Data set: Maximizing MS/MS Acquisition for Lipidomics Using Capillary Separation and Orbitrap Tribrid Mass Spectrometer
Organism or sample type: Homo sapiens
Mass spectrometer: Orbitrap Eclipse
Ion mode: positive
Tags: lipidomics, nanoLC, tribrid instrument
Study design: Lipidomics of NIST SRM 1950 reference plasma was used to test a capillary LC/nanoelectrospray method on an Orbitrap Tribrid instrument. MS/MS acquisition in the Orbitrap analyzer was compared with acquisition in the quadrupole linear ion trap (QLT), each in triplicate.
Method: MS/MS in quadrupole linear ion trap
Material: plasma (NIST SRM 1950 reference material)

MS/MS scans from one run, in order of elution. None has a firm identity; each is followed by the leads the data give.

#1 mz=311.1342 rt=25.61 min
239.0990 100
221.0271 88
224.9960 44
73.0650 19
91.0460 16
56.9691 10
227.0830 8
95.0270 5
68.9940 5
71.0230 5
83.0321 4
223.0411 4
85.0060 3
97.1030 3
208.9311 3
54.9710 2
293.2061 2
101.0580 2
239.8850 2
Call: Likely siloxane background ion. This scan alone may not settle the call.

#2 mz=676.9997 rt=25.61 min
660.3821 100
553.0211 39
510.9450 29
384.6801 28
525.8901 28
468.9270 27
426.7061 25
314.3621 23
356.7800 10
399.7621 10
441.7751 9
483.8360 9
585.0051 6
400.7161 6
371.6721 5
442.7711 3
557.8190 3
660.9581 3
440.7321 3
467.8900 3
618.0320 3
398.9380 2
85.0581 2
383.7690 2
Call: Likely inorganic or metal-containing ion.

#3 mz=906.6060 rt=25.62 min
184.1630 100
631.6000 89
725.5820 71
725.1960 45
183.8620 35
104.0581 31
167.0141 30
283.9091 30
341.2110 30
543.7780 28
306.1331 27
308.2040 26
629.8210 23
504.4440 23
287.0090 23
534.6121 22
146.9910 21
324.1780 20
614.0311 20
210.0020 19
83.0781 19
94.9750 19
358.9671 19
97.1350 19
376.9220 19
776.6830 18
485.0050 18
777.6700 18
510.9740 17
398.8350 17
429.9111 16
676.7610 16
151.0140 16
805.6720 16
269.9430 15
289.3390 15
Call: Best ion formula, uncertain: C47H89NO13P+. This scan alone may not settle the call. Some main peaks are unassigned, so the spectrum may be mixed.

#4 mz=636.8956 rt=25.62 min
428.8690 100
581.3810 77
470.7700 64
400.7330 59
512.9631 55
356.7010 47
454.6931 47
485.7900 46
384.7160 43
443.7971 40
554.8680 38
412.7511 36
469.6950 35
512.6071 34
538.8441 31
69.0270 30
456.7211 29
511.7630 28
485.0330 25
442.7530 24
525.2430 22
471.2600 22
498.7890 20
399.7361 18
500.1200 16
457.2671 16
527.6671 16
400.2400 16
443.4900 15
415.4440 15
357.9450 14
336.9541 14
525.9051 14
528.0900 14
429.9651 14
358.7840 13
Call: Likely inorganic or metal-containing ion.

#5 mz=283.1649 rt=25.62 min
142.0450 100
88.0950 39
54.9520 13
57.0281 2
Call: Best ion formula, uncertain: C14H23N2O4+. This scan alone may not settle the call. Some main peaks are unassigned, so the spectrum may be mixed.

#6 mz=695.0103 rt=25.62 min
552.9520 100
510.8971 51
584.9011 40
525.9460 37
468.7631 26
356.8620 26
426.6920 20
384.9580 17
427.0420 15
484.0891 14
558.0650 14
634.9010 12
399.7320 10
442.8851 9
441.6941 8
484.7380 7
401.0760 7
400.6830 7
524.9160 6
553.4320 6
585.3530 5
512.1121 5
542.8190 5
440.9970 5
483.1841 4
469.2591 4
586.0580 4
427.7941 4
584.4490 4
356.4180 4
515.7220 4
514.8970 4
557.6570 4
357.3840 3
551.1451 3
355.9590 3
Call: Likely inorganic or metal-containing ion.

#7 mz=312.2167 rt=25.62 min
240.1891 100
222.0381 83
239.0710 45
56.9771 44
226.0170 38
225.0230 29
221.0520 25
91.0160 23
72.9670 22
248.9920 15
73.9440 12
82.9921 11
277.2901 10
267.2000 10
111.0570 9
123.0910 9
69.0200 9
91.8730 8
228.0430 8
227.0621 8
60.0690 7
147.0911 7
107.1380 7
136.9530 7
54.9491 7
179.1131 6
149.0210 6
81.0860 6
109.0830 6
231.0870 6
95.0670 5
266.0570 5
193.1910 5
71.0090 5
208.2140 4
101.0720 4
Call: Best ion formula, uncertain: C17H30NO4+. Some main peaks are unassigned, so the spectrum may be mixed.

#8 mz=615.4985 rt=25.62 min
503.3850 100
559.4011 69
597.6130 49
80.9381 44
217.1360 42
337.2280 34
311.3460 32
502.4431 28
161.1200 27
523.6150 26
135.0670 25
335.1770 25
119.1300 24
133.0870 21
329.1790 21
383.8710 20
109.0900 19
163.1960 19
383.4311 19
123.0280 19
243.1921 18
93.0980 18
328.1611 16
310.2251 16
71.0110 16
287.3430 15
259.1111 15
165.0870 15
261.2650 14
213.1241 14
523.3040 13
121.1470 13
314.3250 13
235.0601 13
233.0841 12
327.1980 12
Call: Best ion formula, uncertain: C39H67O5+. This scan alone may not settle the call. Some main peaks are unassigned, so the spectrum may be mixed.

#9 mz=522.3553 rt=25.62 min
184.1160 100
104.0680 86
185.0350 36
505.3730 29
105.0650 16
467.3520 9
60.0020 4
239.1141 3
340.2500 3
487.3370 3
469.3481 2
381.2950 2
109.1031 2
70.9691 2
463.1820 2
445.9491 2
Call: Composition C26H53NO7P+; not identified further. This scan alone may not settle the call. Some main peaks are unassigned, so the spectrum may be mixed.

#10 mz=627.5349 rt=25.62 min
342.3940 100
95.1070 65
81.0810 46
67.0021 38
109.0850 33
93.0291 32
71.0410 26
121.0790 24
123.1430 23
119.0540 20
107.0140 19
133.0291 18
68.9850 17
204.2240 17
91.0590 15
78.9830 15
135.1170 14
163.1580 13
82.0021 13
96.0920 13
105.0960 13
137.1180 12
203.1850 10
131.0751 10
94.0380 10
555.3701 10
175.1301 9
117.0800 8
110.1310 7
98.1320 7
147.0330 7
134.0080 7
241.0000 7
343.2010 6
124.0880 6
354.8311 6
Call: Best ion formula, uncertain: C41H71O4+. Some main peaks are unassigned, so the spectrum may be mixed.

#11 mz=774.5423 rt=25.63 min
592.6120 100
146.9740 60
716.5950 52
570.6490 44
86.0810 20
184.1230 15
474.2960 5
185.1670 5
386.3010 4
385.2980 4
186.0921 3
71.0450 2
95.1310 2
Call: Best ion formula, uncertain: C45H77NO7P+. This scan alone may not settle the call. Some main peaks are unassigned, so the spectrum may be mixed.

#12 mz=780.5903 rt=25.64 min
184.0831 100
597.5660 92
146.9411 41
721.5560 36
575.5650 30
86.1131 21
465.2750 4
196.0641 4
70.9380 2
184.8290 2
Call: Best ion formula, uncertain: C45H83NO7P+. This scan alone may not settle the call.

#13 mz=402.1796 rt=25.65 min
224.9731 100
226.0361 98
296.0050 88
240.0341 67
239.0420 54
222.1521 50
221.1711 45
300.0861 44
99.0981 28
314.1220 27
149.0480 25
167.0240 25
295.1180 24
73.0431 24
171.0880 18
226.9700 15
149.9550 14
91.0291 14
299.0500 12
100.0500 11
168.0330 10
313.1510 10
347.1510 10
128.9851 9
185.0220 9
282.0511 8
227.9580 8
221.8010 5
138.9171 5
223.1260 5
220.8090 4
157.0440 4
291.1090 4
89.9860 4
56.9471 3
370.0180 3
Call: No annotation.

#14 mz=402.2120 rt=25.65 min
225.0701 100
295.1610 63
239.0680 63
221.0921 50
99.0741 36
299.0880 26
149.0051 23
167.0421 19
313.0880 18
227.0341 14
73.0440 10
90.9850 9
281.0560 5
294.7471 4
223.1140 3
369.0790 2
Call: Likely siloxane background ion. This scan alone may not settle the call.

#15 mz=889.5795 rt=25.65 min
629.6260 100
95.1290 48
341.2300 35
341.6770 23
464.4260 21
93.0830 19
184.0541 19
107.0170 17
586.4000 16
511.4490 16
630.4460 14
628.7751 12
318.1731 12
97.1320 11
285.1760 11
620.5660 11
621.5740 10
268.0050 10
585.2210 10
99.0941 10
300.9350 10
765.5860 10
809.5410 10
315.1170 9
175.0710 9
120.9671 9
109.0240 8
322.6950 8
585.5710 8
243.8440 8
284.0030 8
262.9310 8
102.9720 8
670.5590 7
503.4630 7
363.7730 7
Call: Best ion formula, uncertain: C47H86O13P+. Another ion of the same compound would help confirm this.

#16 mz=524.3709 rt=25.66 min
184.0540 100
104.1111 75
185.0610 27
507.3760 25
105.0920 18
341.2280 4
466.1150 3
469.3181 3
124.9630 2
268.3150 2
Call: Composition C26H55NO7P+; not identified further. Some main peaks are unassigned, so the spectrum may be mixed.
